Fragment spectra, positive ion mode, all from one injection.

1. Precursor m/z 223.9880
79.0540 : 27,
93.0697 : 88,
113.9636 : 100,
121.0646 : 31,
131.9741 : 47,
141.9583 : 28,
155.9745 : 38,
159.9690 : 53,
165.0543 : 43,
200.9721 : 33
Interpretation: Reads as inorganic or metal-containing ion. Retention 528 s.

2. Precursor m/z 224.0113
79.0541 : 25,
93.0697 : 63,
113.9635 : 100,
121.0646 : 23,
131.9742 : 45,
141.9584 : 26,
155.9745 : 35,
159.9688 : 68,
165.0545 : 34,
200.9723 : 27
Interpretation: Reads as inorganic or metal-containing ion. A better scan would help confirm this. Retention 540 s.

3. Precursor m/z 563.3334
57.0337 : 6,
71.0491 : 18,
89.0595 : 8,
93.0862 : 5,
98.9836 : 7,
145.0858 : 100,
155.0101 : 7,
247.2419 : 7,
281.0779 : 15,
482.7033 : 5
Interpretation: Tentative composition C28H52O9P+. Retention 539 s.
Peak assignments: 57.0337 C3H5O+; 71.0491 C4H7O+; 89.0595 C4H9O2+; 98.9836 H4O4P+; 145.0858 C7H13O3+; 155.0101 C3H8O5P+; 247.2419 C18H31+; 281.0779 C10H18O7P+

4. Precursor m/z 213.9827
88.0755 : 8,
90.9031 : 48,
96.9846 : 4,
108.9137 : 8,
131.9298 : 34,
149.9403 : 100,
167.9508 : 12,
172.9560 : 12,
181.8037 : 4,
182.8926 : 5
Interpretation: Reads as inorganic or metal-containing ion. Retention 542 s.

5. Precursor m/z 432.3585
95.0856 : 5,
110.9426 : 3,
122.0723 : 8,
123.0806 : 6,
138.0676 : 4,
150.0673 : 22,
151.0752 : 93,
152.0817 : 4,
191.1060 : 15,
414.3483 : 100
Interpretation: Neutral losses: H2O to 414.3483. Ranked ion formulas (unconfirmed): C26H46N3O2+ 0.77. If right, neutral C26H45N3O2, [M+H]+. Assuming C26H46N3O2+: main product ions: 414.3483 C26H44N3O+, 191.1060 C12H15O2+, 152.0817 C7H10N3O+, 151.0752 C9H11O2+, 123.0806 C8H11O+, 95.0856 C7H11+. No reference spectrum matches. Retention 537 s.

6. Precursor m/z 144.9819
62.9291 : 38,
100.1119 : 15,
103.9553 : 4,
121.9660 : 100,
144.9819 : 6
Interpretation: Reads as inorganic or metal-containing ion. Retention 533 s.

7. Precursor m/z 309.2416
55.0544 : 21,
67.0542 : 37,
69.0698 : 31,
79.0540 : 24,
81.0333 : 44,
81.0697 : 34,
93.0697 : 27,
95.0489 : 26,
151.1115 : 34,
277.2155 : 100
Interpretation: Tentatively the lipid FA 18:3;O methyl ester (C19H32O3, [M+H]+). Retention 528 s.
Peak assignments: 55.0544 C4H7+; 67.0542 C5H7+; 69.0698 C5H9+; 79.0540 C6H7+; 81.0333 C5H5O+; 81.0697 C6H9+; 93.0697 C7H9+; 95.0489 C6H7O+; 151.1115 C10H15O+ (C9H18O2 lost); 277.2155 C18H29O2+ (CH4O lost)

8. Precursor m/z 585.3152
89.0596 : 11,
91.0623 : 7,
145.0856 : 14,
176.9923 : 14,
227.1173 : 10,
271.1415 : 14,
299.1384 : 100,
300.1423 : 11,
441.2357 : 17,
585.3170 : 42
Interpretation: Tentative composition C28H51NaO9P+. Retention 538 s.
Peak assignments: 89.0596 C4H9O2+; 145.0856 C7H13O3+; 176.9923 C3H7NaO5P+; 299.1384 C13H25NaO4P+; 441.2357 C21H39NaO6P+ (C7H12O3 lost); 585.3170 precursor

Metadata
Organism or sample type: Mus musculus
Acquired on: Q Exactive
Preparation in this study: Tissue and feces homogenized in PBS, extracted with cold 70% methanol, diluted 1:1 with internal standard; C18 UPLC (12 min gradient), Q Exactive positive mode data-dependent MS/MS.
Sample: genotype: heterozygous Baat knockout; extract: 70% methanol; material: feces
Study: BAAT knockout mouse metabolome
Accession: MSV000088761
